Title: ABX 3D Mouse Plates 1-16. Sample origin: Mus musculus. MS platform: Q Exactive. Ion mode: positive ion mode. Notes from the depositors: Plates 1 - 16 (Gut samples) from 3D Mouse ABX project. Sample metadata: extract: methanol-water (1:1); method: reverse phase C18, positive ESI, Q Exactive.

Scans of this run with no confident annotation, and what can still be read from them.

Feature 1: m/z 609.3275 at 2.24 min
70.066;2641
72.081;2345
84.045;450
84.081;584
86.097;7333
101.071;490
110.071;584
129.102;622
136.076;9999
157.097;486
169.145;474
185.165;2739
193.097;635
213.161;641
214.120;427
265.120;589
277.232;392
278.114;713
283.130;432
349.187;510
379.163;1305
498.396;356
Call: Small ions: 136.076 C8H10NO+, 129.102 C6H13N2O+, 110.071 C5H8N3+, 86.097 C5H12N+, 84.081 C5H10N+, 72.081 C4H10N+, 70.066 C4H8N+. Possible markers: 136.076 (tyrosine immonium), 86.097 (leucine or isoleucine immonium), 70.066 (proline immonium). No formula scored well. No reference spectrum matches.

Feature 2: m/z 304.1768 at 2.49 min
60.056;726
70.065;8461 C4H8N+
72.081;951 C4H10N+
84.081;1352 C5H10N+
86.096;1616 C5H12N+
98.060;1698 C5H8NO+
110.071;1045 C5H8N3+
112.087;4350 C5H10N3+
113.071;1575 C5H9N2O+
115.087;783 C5H11N2O+
120.081;2420 C8H10N+
129.103;1051 C6H13N2O+
140.082;851 C6H10N3O+
157.109;4028 C6H13N4O+
172.112;1919 C12H14N+
217.134;4091 C13H17N2O+
245.129;2314 C14H17N2O2+
259.156;2717 C14H19N4O+
276.182;9999 C14H22N5O+
277.186;744
287.151;726 C15H19N4O2+
304.176;3764 C15H22N5O2+ (precursor)
Call: [M+H]+ of C15H21N5O2; a weak lead is N=C(N)NCCCC1NC(=O)C(Cc2ccccc2)NC1=O or something close to it.
Possible structures for C15H21N5O2 [M+H]+ (probability): N=C(N)NCCCC1NC(=O)C(Cc2ccccc2)NC1=O, p=0.62; none of these, p=0.38

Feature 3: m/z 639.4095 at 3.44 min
56.050;360
70.065;9999 C4H8N+
72.081;3464 C4H10N+
84.045;1086 C4H6NO+
84.081;2450 C5H10N+
86.097;6327 C5H12N+
87.100;392
101.071;303
110.071;1248 C5H8N3+
120.081;2683 C8H10N+
129.102;2411 C6H13N2O+
136.076;355
173.129;958 C8H17N2O2+
183.149;1072 C10H19N2O+
201.123;541 C9H17N2O3+
213.087;293
217.134;542 C13H17N2O+
220.770;301
229.155;606 C11H21N2O3+
504.703;320
550.886;298
572.381;317
Call: Ion C31H55N6O8+, likely [M+H]+ of C31H54N6O8; structure open. Likely class: Polypeptides.

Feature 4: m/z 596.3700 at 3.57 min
55.055;485 C4H7+
56.050;343
70.066;7514 C4H8N+
72.081;4621 C4H10N+
84.045;1815 C4H6NO+
84.081;3105 C5H10N+
86.097;9999 C5H12N+
87.056;543
87.100;341
101.071;590
102.055;458 C4H8NO2+
104.053;576
110.071;2815
120.081;1382 C8H10N+
129.102;3125
136.076;828 C8H10NO+
156.077;409
159.092;614
201.123;370
217.939;336
225.122;365
242.150;462
Call: Ion formula probably C32H55NO7P+. The call may need more than this one scan.

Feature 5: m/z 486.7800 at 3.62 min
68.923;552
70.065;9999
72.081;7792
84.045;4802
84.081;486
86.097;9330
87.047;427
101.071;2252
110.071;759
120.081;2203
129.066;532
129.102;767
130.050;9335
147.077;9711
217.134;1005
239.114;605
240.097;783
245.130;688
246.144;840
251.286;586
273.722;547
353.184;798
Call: Small ions: 147.077 C5H11N2O3+, 130.050 C5H8NO3+, 129.102 C6H13N2O+, 129.066 C5H9N2O2+, 120.081 C8H10N+, 110.071 C5H8N3+, 101.071 C4H9N2O+, 86.097 C5H12N+, 84.045 C4H6NO+, 72.081 C4H10N+, 70.065 C4H8N+. Possible markers: 120.081 (phenylalanine immonium), 86.097 (leucine or isoleucine immonium), 84.045 (glutamate or glutamine fragment). No formula scored well. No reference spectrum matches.

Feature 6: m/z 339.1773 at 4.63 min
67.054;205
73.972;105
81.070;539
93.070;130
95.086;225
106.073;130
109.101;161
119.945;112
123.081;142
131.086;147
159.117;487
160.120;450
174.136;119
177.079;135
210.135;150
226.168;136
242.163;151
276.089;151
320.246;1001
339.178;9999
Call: Losses from the precursor: C5H7NO3 to 210.135. Small ions: 159.117 C12H15+, 131.086 C10H11+, 123.081 C8H11O+, 109.101 C8H13+, 95.086 C7H11+, 93.070 C7H9+, 81.070 C6H9+, 67.054 C5H7+. No formula scored well. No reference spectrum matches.

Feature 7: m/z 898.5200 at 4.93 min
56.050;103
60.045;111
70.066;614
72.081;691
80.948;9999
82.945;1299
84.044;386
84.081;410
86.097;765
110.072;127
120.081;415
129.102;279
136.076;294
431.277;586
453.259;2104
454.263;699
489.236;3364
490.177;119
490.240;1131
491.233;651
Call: Small ions: 86.097 C5H12N+, 72.081 C4H10N+, 70.066 C4H8N+. No formula scored well. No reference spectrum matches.

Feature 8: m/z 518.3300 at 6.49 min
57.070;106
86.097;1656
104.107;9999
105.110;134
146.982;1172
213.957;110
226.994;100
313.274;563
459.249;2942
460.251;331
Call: Small ions: 104.107 C5H14NO+, 86.097 C5H12N+. Possible markers: 104.107 (choline), 86.097 (leucine or isoleucine immonium). Ranked ion formulas (unconfirmed): C30H48NO4S+ 0.27. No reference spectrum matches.

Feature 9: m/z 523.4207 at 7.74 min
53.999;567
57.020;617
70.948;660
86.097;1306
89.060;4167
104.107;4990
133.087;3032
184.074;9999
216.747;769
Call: Small ions: 133.087 C6H13O3+, 104.107 C5H14NO+, 89.060 C4H9O2+, 86.097 C5H12N+. Possible markers: 133.087 (polyethylene glycol unit), 104.107 (choline), 89.060 (polyethylene glycol unit). No formula scored well. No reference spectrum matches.
